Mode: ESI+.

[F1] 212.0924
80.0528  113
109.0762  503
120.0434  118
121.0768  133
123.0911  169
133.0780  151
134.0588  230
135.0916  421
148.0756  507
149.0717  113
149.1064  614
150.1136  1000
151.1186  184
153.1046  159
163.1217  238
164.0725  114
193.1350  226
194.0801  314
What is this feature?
C10H14NO4+; most likely C10H13NO4 as [M+H]+. No structure assigned. Some main peaks are unassigned, so the spectrum may be mixed. RT 1.6 min.

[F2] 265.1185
119.0623  330
133.0760  333 "C8H9N2+"
135.0921  289
145.0756  708 "C9H9N2+"
146.0787  285
148.0851  411
157.0754  323 "C10H9N2+"
159.0909  312 "C10H11N2+"
160.0856  490
174.1017  679
175.0866  444 "C10H11N2O+ loss of C3H6O3"
193.0592  289 "C9H9N2O3+ loss of C4H8O"
200.0822  398
203.0810  702 "C11H11N2O2+ loss of C2H6O2"
203.1179  346 "C12H15N2O+ loss of CH2O3"
218.0856  307
221.0909  1000 "C11H13N2O3+ loss of C2H4O"
265.1175  436 "C13H17N2O4+ precursor"
What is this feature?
Ion formula probably C13H17N2O4+. Confidence 0.59. RT 2.0 min.

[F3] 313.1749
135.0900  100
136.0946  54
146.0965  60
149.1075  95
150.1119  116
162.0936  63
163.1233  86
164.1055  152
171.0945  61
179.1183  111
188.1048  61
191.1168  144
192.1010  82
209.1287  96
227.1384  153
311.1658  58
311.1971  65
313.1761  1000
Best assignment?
By mass alone: 150.1119 C6H16NO3+, 146.0965 C10H12N+. RT 2.0 min.

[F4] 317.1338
87.0445  122 "C4H7O2+"
148.0751  143 "C9H10NO+"
150.0912  150 "C9H12NO+"
160.0395  102 "C9H6NO2+"
160.0751  133 "C10H10NO+"
166.0862  127 "C9H12NO2+"
175.0864  166 "C10H11N2O+"
176.0709  110 "C10H10NO2+"
178.0868  486 "C10H12NO2+"
194.0810  1000 "C10H12NO3+"
195.0837  168
204.0639  138 "C11H10NO3+"
218.0794  101 "C12H12NO3+ loss of CH9NO4"
221.0912  280 "C11H13N2O3+ loss of C2H8O4"
222.0764  572 "C11H12NO4+ loss of C2H9NO3"
236.0918  201 "C12H14NO4+ loss of CH7NO3"
246.0750  343 "C13H12NO4+ loss of H9NO3"
264.0858  243 "C13H14NO5+ loss of 2 H2O + NH3"
Which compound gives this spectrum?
Ion formula probably C13H21N2O7+. Confidence 0.61. RT 1.9 min.

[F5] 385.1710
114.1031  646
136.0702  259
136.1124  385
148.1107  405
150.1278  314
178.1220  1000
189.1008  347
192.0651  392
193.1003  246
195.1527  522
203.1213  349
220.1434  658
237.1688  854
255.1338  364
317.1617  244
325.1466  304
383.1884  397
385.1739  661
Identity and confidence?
By mass alone: 150.1278 C10H16N+, 136.1124 C9H14N+. RT 1.8 min.

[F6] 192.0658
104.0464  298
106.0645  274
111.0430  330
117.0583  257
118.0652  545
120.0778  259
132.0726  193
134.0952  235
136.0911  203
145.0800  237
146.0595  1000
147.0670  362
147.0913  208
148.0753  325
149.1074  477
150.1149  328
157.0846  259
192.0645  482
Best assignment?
C10H10NO3+; most likely C10H9NO3 as [M+H]+. No structure assigned. Some main peaks are unassigned, so the spectrum may be mixed. RT 1.8 min.

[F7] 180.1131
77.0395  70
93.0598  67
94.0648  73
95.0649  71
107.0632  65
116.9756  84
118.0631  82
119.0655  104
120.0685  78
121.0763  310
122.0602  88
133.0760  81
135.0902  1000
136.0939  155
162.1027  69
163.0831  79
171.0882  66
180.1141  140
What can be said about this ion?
C9H14N3O+; most likely C9H13N3O as [M+H]+. No structure assigned. RT 2.0 min.

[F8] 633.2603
178.0852  114 "C10H12NO2+"
194.0812  118 "C10H12NO3+"
196.0964  115 "C10H14NO3+"
221.0924  274 "C11H13N2O3+"
222.0766  638 "C11H12NO4+"
223.0792  81
236.0924  153 "C12H14NO4+"
239.1024  857 "C11H15N2O4+"
240.1061  117
246.0757  305 "C13H12NO4+"
263.1029  202 "C13H15N2O4+"
264.0871  1000 "C13H14NO5+"
265.0893  123
281.1146  50 "C13H17N2O5+"
282.0972  93 "C13H16NO6+"
299.1242  670 "C13H19N2O6+"
300.1271  110
317.1340  62
Annotation?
Ion formula probably C26H41N4O14+. Confidence 0.77. RT 1.9 min.

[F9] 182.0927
93.0566  250 "C6H7N+•"
94.0652  1000 "C6H8N+ loss of C2H4N2O2"
95.0670  227
100.9299  201
107.0600  229 "C6H7N2+ loss of C2H5NO2"
108.0670  244 "C6H8N2+•"
109.0760  274 "C6H9N2+ loss of C2H3NO2"
119.0594  378 "C7H7N2+ loss of CH5NO2"
121.0754  660 "C7H9N2+ loss of CH3NO2"
123.0920  182 "C7H11N2+ loss of CHNO2"
125.0464  182 "C6H7NO2+•"
135.0902  262
136.0863  913 "C7H10N3+ loss of CH2O2"
137.0871  196
154.0989  177
160.0848  175
163.0864  409
182.0950  324
Best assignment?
C8H12N3O2+; most likely C8H11N3O2 as [M+H]+. No structure assigned. Confidence 0.81. RT 1.8 min.

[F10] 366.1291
172.0838  153
175.0851  202 "C10H11N2O+"
203.0802  156 "C11H11N2O2+"
214.0967  235 "C12H12N3O+"
214.1392  157
218.0900  202
242.0898  150 "C10H14N2O5+•"
260.1028  202 "C13H14N3O3+"
261.1115  151 "C15H17O4+"
276.0991  503
278.1150  208
288.0999  546
306.1077  1000 "C14H16N3O5+ loss of C2H4O2"
307.1108  211
328.1378  150
330.1093  406 "C16H16N3O5+ loss of 2 H2O"
348.1200  181 "C16H18N3O6+ loss of H2O"
364.1870  392
Best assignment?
C16H20N3O7+; most likely C16H19N3O7 as [M+H]+. No structure assigned. This scan alone may not settle the call. Confidence 0.82. RT 1.7 min.

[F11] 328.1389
103.0563  178
120.0808  548 "C8H10N+"
130.0636  141
132.0806  621 "C9H10N+"
137.1069  1000
138.1119  119
144.0810  226 "C10H10N+"
161.0686  269
162.0911  210 "C10H12NO+"
178.0857  181 "C10H12NO2+"
179.1206  143
197.1280  489
246.1117  214 "C14H16NO3+ loss of CH6O4"
264.1230  729 "C14H18NO4+ loss of CH2O2 + H2O"
265.1254  154
292.1194  341 "C15H18NO5+ loss of 2 H2O"
310.1262  138 "C15H20NO6+ loss of H2O"
326.1715  141
Best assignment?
C15H22NO7+; most likely C15H21NO7 as [M+H]+. No structure assigned. Confidence 0.83. RT 1.9 min.

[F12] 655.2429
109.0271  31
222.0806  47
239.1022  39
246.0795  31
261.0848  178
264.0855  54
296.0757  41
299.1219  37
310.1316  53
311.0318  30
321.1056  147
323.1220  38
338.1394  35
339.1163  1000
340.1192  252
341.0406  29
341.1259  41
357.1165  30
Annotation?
Ion formula probably C26H40N4NaO14+. Another ion of the same compound would help confirm this. Confidence 0.71. RT 1.9 min.

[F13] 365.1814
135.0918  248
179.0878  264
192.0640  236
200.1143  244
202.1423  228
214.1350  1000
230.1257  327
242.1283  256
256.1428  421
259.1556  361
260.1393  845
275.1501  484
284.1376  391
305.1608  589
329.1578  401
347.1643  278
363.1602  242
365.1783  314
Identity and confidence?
Mass differences fit C2H4O2 to 305.1608. RT 1.7 min.

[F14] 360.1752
161.1051  263
175.0857  348 "C10H11N2O+"
187.0875  295 "C11H11N2O+"
189.1026  310 "C11H13N2O+"
201.1016  244 "C12H13N2O+"
207.1115  229 "C11H15N2O2+"
217.0986  356 "C12H13N2O2+"
229.0976  222 "C13H13N2O2+"
235.1079  433 "C12H15N2O3+"
247.1073  226 "C13H15N2O3+"
253.1165  276 "C12H17N2O4+"
269.1871  260 "C14H25N2O3+ loss of CHNO4"
277.1187  202 "C14H17N2O4+ loss of CH9NO3"
289.1192  340 "C15H17N2O4+ loss of H9NO3"
307.1271  239 "C15H19N2O5+ loss of 2 H2O + NH3"
325.1380  295 "C15H21N2O6+ loss of H2O + NH3"
343.1512  1000 "C15H23N2O7+ loss of NH3"
344.1517  223
What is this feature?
Ion formula probably C15H26N3O7+. Confidence 0.54. RT 1.6 min.

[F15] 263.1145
121.0771  280 "C7H9N2+"
133.0742  270
145.0751  266 "C9H9N2+"
146.0773  190
148.0869  417 "C8H10N3+"
149.1060  213 "C9H13N2+"
160.0880  1000
172.0886  250
174.0666  234 "C9H8N3O+ loss of C3H7NO2"
174.1015  505 "C10H12N3+ loss of C2H3NO3"
175.0827  202 "C5H11N4O3+ loss of C7H4"
176.0895  209
193.0626  185 "C12H7N3+•"
200.0825  460 "C11H10N3O+ loss of CH5NO2"
202.0943  165
204.0775  160 "C10H10N3O2+ loss of C2H5NO"
246.0866  557 "C12H12N3O3+ loss of NH3"
263.1156  203 "C12H15N4O3+ precursor"
What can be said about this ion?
Ion formula probably C12H15N4O3+. Confidence 0.52. RT 2.0 min.

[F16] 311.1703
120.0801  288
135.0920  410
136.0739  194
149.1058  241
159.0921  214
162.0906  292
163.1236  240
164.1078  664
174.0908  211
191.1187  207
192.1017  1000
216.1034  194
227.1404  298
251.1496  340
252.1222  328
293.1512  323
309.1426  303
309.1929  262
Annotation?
Mass differences fit C2H4O2 to 251.1496. By mass alone: 164.1078 C10H14NO+. Tentative formulas, best first: C14H23N4O4+ (score 0.12, explains 73%). RT 2.0 min.

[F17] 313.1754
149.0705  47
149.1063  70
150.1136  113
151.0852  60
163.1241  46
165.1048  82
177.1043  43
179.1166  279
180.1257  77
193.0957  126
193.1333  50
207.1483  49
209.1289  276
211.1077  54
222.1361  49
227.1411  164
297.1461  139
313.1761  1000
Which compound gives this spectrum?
Unassigned. RT 1.5 min.

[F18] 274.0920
97.0285  85 "C5H5O2+"
114.0554  45 "C5H8NO2+"
118.0649  65 "C8H8N+"
120.0802  48 "C8H10N+"
130.0488  152 "C5H8NO3+"
136.0734  61
146.0613  78
147.0672  143 "C9H9NO+•"
148.0744  216 "C9H10NO+"
159.0917  40
164.0716  115 "C9H10NO2+"
174.0575  48
192.0656  1000 "C10H10NO3+ loss of CH6O4"
193.0682  303
194.0683  73
198.0928  45
199.0967  39
210.0794  108
Which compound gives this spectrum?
Ion formula probably C11H16NO7+. Another ion of the same compound would help confirm this. Confidence 0.81. RT 1.8 min.

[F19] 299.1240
108.0452  189 "C6H6NO+"
135.0540  186 "C7H7N2O+"
136.0767  175 "C8H10NO+"
148.0764  306 "C9H10NO+"
150.0521  241
160.0742  211
166.0875  200
176.0702  191 "C10H10NO2+"
178.0854  576 "C10H12NO2+"
194.0798  1000 "C10H12NO3+"
195.0811  163
196.0968  178 "C10H14NO3+"
221.0916  264 "C11H13N2O3+ loss of C2H6O3"
222.0754  533 "C11H12NO4+ loss of C2H7NO2"
236.0891  188
246.0760  326 "C13H12NO4+ loss of 2 H2O + NH3"
264.0864  196 "C13H14NO5+ loss of H2O + NH3"
281.1099  162
Identity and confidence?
Ion formula probably C13H19N2O6+. Confidence 0.81. RT 1.8 min.

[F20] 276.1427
98.0581  144 "C3H9NNaO+"
99.0432  160 "C5H7O2+"
107.0618  181
112.1089  194
122.0848  142 "C7H10N2+•"
131.0612  167 "C8H7N2+"
134.0788  176
142.0869  236 "C7H12NO2+"
147.0929  178
149.1064  259 "C9H13N2+"
161.1045  188 "C8H14N2Na+"
162.0766  160 "C7H8N5+"
166.1266  270
178.0515  160
202.1406  214
230.1378  1000 "C10H17N5Na+ loss of CH2O2"
231.1414  346
258.1339  189 "C11H17N5NaO+ loss of H2O"
Which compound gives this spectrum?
C11H19N5NaO2+; most likely C11H19N5O2 as [M+Na]+. No structure assigned. Another ion of the same compound would help confirm this. Confidence 0.77. RT 2.1 min.

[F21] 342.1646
84.0805  214 "C5H10N+"
130.0858  176 "C6H12NO2+"
150.0557  256 "C8H8NO2+"
160.0395  143 "C9H6NO2+"
162.0908  183 "C10H12NO+"
176.1053  266
192.0661  190 "C10H10NO3+"
200.1069  168 "C13H14NO+"
202.0853  671 "C12H12NO2+"
216.1029  144 "C13H14NO2+"
218.1178  153 "C13H16NO2+"
219.1127  1000 "C12H15N2O2+"
220.1138  215
244.0974  266 "C14H14NO3+ loss of CH10N2O3"
261.1223  369 "C14H17N2O3+ loss of CH7NO3"
265.1188  426 "C13H17N2O4+ loss of C2H7NO2"
289.1205  256
307.1294  160 "C15H19N2O5+ loss of H2O + NH3"
Best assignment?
Ion formula probably C15H24N3O6+. Confidence 0.61. RT 1.7 min.

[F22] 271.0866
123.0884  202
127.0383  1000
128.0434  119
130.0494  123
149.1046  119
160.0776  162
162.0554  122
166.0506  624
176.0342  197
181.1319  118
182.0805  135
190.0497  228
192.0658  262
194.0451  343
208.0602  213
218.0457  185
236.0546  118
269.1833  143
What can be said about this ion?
By mass alone: 130.0494 C5H8NO3+. RT 1.7 min.

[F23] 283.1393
87.0450  189 "C4H7O2+"
108.0443  200 "C6H6NO+"
124.0641  237 "C6H8N2O+•"
132.0809  449 "C9H10N+"
134.0960  1000 "C9H12N+"
135.0930  218
137.0693  227
160.0734  208
162.0923  639 "C10H12NO+"
178.0867  306 "C10H12NO2+"
189.1024  185 "C11H13N2O+ loss of CH6N2O3"
195.1509  366
201.1021  214
204.1122  233 "C11H14N3O+ loss of CH5NO3"
205.0930  297 "C6H13N4O4+ loss of C6H6"
208.1111  205
223.1088  240 "C11H15N2O3+ loss of CH4N2O"
281.1480  263
Annotation?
C12H19N4O4+; most likely C12H18N4O4 as [M+H]+. No structure assigned. This scan alone may not settle the call. Confidence 0.87. RT 1.7 min.

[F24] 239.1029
108.0450  524 "C6H6NO+"
132.0844  261
135.0536  237
136.0780  254
147.0691  961
147.0922  259
148.0728  1000
149.0776  281
150.0907  266 "C9H12NO+ loss of C2H3NO3"
150.1081  290
151.0937  241
165.1024  246 "C9H13N2O+ loss of C2H2O3"
176.0685  288
178.0878  661
192.0666  788 "C10H10NO3+ loss of CH5NO"
193.0685  312
194.0807  854 "C10H12NO3+ loss of CH3NO"
237.1228  324
Which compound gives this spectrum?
C11H15N2O4+; most likely C11H14N2O4 as [M+H]+. No structure assigned. Confidence 0.79. RT 1.8 min.

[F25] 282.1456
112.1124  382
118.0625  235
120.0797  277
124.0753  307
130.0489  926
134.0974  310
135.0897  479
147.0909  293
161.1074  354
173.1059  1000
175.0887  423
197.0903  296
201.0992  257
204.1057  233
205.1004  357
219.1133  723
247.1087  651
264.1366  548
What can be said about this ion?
Mass differences fit H2O + NH3 to 247.1087. Tentative formulas, best first: C11H25NO5P+ (score 0.68, explains 63%); C13H20N3O4+ (score 0.19, explains 69%). If right, neutral C11H24NO5P, [M+H]+. If C11H25NO5P+: fragment formulas: 264.1366 C11H23NO4P+, 247.1087 C11H20O4P+, 219.1133 C10H20O3P+, 134.0974 C9H12N+, 124.0753 C7H10NO+, 120.0797 C8H10N+, 112.1124 C7H14N+. RT 2.0 min.

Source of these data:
Source: Solanum tuberosum
MS platform: maXis Impact
Run details: strain: Mountain Rose; material: potato tuber; treatment: Chips; flesh color: Red; method: C18 reversed-phase, positive polarity, maXis Impact
Data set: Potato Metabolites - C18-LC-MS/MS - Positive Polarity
